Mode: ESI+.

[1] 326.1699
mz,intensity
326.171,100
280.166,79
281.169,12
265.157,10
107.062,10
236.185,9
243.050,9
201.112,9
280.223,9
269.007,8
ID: Likely formula C15H23N3O5 ([M+H]+, ion C15H24N3O5+). A better scan would help confirm this. Retention 2.2 min.
Candidates for C15H23N3O5 [M+H]+, with the chance of each: O=C(O)CCCCCCCC(=O)NC(Cc1cnc[nH]1)C(=O)O (in silico) (0.14) | not listed (0.86)

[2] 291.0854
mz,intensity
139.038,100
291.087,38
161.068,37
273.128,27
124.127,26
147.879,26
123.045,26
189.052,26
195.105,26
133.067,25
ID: Best ion formula, uncertain: C15H15O6+. Much of the strong signal is not assigned to this ion. Retention 2.2 min.

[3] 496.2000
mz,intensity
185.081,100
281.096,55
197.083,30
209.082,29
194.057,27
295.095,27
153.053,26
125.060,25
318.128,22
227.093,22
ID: Best ion formula, uncertain: C20H34NO13+. Retention 2.2 min.

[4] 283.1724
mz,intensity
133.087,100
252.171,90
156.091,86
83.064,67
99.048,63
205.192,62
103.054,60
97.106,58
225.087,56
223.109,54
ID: Composition C12H27O7+; not identified further. A better scan would help confirm this. Much of the strong signal is not assigned to this ion. Retention 2.2 min.

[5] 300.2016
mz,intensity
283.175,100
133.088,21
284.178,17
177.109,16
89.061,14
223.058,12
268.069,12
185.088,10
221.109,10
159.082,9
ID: Precursor loses NH3 to 283.175. Best ion formula, uncertain: C12H30NO7+. This ion alone may not settle the call. Retention 2.2 min.

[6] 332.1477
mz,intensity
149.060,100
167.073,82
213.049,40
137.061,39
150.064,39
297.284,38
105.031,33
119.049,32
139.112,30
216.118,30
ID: Best ion formula, uncertain: C18H22NO5+. A better scan would help confirm this. Much of the strong signal is not assigned to this ion. Retention 2.2 min.

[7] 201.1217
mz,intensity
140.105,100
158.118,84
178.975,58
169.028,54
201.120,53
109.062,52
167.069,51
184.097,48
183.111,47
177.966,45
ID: Precursor loses H2O to 183.111. Retention 2.2 min.

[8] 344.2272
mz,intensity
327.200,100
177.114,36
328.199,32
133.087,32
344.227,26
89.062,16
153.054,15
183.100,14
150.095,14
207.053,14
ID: Precursor loses NH3 to 327.200. Composition C14H34NO8+; not identified further. A better scan would help confirm this. Retention 2.3 min.

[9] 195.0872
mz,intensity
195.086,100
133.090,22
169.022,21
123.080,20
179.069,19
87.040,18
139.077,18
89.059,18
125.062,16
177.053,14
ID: Best ion formula, uncertain: C7H15O6+. A better scan would help confirm this. Much of the strong signal is not assigned to this ion. Retention 2.3 min.

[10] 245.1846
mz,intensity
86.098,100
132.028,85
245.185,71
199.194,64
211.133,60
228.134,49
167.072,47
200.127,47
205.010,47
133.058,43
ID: Precursor loses C2H7N to 200.127. Best ion formula, uncertain: C12H25N2O3+. A better scan would help confirm this. Much of the strong signal is not assigned to this ion. Retention 2.3 min.

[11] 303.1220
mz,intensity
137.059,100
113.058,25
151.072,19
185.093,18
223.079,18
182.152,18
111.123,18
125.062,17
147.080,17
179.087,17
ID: Best ion formula, uncertain: C17H19O5+. A better scan would help confirm this. Much of the strong signal is not assigned to this ion. Retention 2.3 min.

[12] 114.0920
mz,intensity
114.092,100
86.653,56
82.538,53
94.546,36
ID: Composition C6H12NO+; not identified further. A better scan would help confirm this. Retention 2.3 min.

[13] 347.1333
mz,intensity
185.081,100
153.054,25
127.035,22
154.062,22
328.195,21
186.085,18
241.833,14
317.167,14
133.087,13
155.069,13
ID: Precursor loses C6H10O5 to 185.081. Likely formula C15H22O9 ([M+H]+, ion C15H23O9+). Much of the strong signal is not assigned to this ion. Retention 2.3 min.

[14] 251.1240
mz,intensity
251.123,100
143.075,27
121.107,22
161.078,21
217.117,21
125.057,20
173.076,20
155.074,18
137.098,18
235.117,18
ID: Precursor loses C6H6 to 173.076. Best ion formula, uncertain: C12H20NaO4+. A better scan would help confirm this. Much of the strong signal is not assigned to this ion. Retention 2.3 min.

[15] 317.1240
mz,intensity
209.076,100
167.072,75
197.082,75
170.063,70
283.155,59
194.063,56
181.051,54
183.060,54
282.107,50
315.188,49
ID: Best ion formula, uncertain: C14H21O8+. A better scan would help confirm this. Much of the strong signal is not assigned to this ion. Retention 2.3 min.

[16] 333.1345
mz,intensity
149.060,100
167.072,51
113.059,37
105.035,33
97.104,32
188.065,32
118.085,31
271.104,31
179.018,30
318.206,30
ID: Possibly a dimer of the ion at 167.072. Low-mass fragments fit 118.085 C5H12NO2+. Retention 2.4 min.

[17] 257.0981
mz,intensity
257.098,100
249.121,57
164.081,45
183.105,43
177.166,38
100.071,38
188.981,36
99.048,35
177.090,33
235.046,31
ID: Best ion formula, uncertain: C10H18NaO6+. This ion alone may not settle the call. Much of the strong signal is not assigned to this ion. Retention 2.4 min.

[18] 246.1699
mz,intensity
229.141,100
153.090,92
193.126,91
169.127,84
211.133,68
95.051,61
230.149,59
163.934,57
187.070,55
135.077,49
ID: Precursor loses NH3 to 229.141, H2O + NH3 to 211.133. Best ion formula, uncertain: C12H24NO4+. Much of the strong signal is not assigned to this ion. Retention 2.4 min.

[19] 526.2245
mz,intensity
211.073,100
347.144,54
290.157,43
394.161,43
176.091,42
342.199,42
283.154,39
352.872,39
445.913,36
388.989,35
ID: No confident match or formula. Retention 2.4 min.

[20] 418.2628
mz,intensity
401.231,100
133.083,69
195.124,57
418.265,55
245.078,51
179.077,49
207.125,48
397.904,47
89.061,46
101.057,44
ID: Best ion formula, uncertain: C21H40NO5S+. This spectrum alone may not be enough to confirm it. Retention 2.4 min.

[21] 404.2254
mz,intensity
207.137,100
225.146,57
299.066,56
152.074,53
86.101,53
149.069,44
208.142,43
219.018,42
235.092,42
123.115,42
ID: Best ion formula, uncertain: C19H34NO8+. A better scan would help confirm this. Much of the strong signal is not assigned to this ion. Retention 2.4 min.

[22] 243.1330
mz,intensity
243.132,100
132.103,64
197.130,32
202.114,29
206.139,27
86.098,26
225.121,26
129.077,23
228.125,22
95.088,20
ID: Precursor loses H2O to 225.121. Composition C11H19N2O4+; not identified further. A better scan would help confirm this. Retention 2.5 min.

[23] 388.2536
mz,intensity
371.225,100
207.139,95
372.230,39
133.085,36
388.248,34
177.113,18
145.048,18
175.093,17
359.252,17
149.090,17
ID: Precursor loses NH3 to 371.225. Best ion formula, uncertain: C16H38NO9+. A better scan would help confirm this. Retention 2.5 min.

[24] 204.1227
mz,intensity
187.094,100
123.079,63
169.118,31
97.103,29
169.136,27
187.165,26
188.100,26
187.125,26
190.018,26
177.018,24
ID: Best ion formula, uncertain: C9H18NO4+. Much of the strong signal is not assigned to this ion. Retention 2.5 min.

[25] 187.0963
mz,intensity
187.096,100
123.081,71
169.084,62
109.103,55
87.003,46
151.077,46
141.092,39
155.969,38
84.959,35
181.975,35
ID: Precursor loses H2O to 169.084, CH2O2 + H2O to 123.081. Best ion formula, uncertain: C9H15O4+. Retention 2.5 min.

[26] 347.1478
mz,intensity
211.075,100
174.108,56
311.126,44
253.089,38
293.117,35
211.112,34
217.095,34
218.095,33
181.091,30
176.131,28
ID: Precursor loses 2 H2O to 311.126, 3 H2O to 293.117. Best ion formula, uncertain: C19H23O6+. A better scan would help confirm this. Much of the strong signal is not assigned to this ion. Retention 2.6 min.

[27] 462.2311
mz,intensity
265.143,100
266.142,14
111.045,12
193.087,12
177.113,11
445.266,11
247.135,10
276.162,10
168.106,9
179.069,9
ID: Composition C21H36NO10+; not identified further. A better scan would help confirm this. Retention 2.6 min.
Candidates for C21H32O10 [M+NH4]+, with the chance of each: dihydrophaseic acid 4-O-glucoside, CC(C=CC1(O)C2(C)COC1(C)CC(OC1OC(CO)C(O)C(O)C1O)C2)=CC(=O)O (0.11) | not listed (0.89)

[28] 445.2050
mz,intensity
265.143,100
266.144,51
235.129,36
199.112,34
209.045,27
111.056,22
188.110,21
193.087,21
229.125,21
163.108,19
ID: Precursor loses C6H12O6 to 265.143. Composition C21H33O10+; not identified further. A better scan would help confirm this. Much of the strong signal is not assigned to this ion. Retention 2.6 min.

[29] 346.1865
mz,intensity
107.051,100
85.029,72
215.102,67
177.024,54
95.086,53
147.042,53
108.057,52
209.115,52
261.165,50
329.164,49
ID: Best ion formula, uncertain: C16H28NO7+. Much of the strong signal is not assigned to this ion. Retention 2.6 min.

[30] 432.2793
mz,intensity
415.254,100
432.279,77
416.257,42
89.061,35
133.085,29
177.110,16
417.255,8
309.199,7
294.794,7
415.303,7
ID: Precursor loses NH3 to 415.254. Best ion formula, uncertain: C18H42NO10+. This ion alone may not settle the call. Retention 2.6 min.

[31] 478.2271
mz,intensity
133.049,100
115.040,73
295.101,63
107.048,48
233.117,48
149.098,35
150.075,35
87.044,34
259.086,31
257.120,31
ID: Best ion formula, uncertain: C21H36NO11+. Retention 2.6 min.

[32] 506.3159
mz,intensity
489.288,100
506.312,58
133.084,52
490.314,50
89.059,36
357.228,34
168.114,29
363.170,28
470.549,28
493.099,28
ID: Precursor loses NH3 to 489.288. Low-mass fragments fit 89.059 C4H9O2+. Commonly read as 89.059 (polyethylene glycol unit), though other structures fit. Ranked ion formulas (unconfirmed): C28H44NO7+, score 0.11. Retention 2.6 min.

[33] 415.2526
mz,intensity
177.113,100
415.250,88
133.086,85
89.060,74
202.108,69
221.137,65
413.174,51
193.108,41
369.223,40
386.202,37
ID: Likely Nonaethylene glycol, OCCOCCOCCOCCOCCOCCOCCOCCOCCO (C18H38O10, [M+H]+). Retention 2.6 min.

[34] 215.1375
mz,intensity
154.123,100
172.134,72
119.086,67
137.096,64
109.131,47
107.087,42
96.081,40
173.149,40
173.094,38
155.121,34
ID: Likely formula C10H18N2O3 ([M+H]+, ion C10H19N2O3+). A better scan would help confirm this. Retention 2.7 min.
Candidates for C10H18N2O3 [M+H]+, with the chance of each: Dethiobiotin, CC1NC(=O)NC1CCCCCC(=O)O (0.35) | 2-[1-[(carbamoylamino)methyl]cyclohexyl]acetic acid, NC(=O)NCC1(CC(=O)O)CCCCC1 (0.03) | not listed (0.62)

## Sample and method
Source: Homo sapiens
MS platform: maXis
Study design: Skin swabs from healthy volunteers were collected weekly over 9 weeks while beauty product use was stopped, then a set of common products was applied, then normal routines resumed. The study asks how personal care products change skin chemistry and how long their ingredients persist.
Sample: method: C18 positive ESI, maXis Q-TOF; clinical group: healthy; treatment: common beauty products applied; material: skin swab, Face; time: week 6.5
Title: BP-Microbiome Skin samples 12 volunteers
